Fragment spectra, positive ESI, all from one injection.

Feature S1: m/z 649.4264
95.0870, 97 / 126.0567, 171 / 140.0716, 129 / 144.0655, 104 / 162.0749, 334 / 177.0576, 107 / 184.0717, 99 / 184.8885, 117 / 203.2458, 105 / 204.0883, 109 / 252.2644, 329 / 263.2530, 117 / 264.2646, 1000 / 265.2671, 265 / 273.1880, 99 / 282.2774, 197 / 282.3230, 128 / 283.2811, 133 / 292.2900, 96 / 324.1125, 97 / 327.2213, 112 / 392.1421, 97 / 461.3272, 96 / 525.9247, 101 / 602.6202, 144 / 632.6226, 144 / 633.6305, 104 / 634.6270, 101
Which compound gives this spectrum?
Small ions: 144.0655 C6H10NO3+. RT 707 s.

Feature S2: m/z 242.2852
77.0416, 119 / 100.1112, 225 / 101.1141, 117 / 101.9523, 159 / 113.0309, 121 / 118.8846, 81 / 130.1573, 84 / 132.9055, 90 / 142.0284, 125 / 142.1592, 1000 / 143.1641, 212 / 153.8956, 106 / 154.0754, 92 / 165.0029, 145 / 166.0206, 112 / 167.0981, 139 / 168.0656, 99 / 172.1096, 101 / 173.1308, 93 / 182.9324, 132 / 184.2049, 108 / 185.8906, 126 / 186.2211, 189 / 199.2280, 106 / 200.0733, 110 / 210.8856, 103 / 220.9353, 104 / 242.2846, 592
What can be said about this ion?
[M]+ of C16H36N; best candidate, uncertain: Tetrabutylammonium, CCCC[N+](CCCC)(CCCC)CCCC. RT 229 s.

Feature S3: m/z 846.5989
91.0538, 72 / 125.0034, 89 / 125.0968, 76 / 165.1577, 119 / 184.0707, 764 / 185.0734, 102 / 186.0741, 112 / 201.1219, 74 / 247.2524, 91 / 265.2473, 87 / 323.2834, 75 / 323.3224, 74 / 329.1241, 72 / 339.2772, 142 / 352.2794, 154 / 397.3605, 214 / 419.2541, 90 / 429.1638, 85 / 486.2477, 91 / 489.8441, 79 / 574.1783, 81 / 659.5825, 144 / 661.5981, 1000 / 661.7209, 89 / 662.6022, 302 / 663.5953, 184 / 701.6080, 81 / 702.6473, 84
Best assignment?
Tentative composition C49H85NO8P+. RT 691 s.

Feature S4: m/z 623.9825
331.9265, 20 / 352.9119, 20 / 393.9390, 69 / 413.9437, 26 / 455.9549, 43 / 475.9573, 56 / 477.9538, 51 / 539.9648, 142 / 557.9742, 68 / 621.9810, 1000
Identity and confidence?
Likely inorganic or metal-containing ion. Confidence 0.80. RT 793 s.

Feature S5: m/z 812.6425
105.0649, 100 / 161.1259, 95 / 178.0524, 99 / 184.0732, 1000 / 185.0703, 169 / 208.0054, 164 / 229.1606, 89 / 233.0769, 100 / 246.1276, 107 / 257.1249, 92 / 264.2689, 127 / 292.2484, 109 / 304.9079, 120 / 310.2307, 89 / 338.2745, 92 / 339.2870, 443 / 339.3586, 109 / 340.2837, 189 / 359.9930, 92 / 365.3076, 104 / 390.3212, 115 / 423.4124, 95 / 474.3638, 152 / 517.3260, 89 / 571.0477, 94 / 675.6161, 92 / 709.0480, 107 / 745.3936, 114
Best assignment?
Small ions: 105.0649 C3H9N2O2+. RT 677 s.

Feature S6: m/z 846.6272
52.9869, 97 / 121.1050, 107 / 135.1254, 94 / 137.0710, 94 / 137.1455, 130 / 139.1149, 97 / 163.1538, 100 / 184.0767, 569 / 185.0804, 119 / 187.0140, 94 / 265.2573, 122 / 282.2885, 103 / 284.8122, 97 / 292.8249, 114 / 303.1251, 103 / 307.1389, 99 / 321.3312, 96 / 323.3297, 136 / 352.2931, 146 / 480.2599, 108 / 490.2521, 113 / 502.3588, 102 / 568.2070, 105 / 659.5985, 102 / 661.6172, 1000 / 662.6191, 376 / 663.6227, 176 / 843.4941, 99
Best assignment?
Composition C46H89NO10P+; not identified further. A better scan would help confirm this. RT 723 s.

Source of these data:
MS platform: maXis
Study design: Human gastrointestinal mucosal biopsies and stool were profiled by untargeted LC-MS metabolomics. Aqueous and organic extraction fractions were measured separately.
Method: organic extract, maXis
Run type: blank
Dataset: Human dataset
Keywords: Human, Gastrointestinal tract
